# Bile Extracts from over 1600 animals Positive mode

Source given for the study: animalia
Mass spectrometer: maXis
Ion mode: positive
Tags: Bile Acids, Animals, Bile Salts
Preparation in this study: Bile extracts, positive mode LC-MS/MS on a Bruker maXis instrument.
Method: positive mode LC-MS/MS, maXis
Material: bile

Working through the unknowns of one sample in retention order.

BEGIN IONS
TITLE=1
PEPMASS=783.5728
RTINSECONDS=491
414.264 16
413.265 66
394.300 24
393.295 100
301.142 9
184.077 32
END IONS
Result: Best ion formula, uncertain: C44H81NO8P+. What was isolated is the M+1 isotope of that ion.

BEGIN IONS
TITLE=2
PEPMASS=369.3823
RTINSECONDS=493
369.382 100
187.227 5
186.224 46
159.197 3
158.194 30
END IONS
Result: Composition C23H49N2O+; not identified further. This scan alone may not settle the call.

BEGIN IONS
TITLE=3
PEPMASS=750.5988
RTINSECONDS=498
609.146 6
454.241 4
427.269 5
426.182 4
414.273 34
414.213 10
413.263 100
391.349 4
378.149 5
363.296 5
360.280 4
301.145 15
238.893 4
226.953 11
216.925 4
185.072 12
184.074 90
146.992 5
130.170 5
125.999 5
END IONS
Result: Formula candidates: C41H85NO8P+ 0.35. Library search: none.

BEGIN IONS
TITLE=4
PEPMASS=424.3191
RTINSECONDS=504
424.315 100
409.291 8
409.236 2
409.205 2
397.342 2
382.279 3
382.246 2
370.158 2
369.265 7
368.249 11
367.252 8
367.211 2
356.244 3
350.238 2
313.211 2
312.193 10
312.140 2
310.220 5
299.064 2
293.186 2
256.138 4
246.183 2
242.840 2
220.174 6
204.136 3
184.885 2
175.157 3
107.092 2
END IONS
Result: Formula candidates: C28H42NO2+ 0.17. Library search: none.

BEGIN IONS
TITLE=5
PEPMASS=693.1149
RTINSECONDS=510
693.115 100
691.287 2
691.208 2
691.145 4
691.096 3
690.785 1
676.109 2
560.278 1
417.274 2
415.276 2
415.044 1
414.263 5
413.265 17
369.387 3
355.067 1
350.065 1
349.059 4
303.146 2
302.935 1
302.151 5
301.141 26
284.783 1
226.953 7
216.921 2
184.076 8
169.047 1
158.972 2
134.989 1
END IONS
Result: Likely inorganic or metal-containing ion. This scan alone may not settle the call.

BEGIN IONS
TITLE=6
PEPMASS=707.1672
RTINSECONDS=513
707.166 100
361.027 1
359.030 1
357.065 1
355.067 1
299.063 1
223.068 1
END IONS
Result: Likely siloxane background ion.

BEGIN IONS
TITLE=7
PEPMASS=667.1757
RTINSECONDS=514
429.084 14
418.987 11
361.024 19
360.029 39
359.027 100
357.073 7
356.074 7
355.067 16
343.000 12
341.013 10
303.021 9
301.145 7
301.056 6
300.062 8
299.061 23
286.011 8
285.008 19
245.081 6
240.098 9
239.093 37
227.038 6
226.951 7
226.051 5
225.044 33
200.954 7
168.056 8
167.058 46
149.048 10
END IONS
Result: Likely siloxane background ion.

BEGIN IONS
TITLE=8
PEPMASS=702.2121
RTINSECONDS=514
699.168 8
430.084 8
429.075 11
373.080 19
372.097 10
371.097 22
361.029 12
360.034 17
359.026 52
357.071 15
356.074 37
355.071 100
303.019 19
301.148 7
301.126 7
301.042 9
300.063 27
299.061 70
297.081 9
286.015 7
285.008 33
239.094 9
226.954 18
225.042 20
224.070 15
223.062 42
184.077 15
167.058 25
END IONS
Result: Likely siloxane background ion.

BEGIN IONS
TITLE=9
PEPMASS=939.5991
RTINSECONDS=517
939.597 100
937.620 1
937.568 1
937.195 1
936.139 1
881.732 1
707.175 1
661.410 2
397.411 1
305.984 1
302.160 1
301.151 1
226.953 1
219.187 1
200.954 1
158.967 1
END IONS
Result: Best ion formula, uncertain: C49H89NaO13P+. This scan alone may not settle the call.

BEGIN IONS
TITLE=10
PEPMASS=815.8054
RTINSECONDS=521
421.400 5
420.398 29
419.395 100 C25H52N2NaO+
397.411 4 C25H53N2O+
184.077 29
END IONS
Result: Best ion formula, uncertain: C50H104N4NaO2+. Another ion of the same compound would help confirm this.

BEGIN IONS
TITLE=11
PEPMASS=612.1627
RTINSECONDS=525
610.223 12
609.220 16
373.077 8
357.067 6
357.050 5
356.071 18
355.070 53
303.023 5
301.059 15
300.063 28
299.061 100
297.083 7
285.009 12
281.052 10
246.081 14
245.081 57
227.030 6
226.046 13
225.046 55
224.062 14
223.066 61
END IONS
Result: Likely siloxane background ion.

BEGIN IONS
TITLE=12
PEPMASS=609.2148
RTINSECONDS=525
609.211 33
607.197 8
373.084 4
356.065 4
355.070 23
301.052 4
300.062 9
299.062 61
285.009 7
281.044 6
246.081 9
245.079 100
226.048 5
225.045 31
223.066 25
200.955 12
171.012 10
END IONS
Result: Likely siloxane background ion.

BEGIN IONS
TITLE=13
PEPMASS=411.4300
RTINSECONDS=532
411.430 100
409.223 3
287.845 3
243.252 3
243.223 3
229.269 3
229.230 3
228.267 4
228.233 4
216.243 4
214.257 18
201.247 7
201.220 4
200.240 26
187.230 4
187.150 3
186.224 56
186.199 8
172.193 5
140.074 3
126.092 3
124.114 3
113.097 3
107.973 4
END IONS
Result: Best ion formula, uncertain: C26H55N2O+. Another ion of the same compound would help confirm this.

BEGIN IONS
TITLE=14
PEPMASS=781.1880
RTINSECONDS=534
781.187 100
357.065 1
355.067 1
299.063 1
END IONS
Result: Likely siloxane background ion.

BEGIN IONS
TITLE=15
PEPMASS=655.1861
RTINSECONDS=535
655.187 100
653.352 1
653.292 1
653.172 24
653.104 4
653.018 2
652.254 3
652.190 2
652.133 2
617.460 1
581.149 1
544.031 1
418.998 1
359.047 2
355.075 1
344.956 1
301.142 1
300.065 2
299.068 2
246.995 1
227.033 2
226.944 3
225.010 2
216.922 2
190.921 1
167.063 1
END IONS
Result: Best ion formula, uncertain: C29H35O17+.
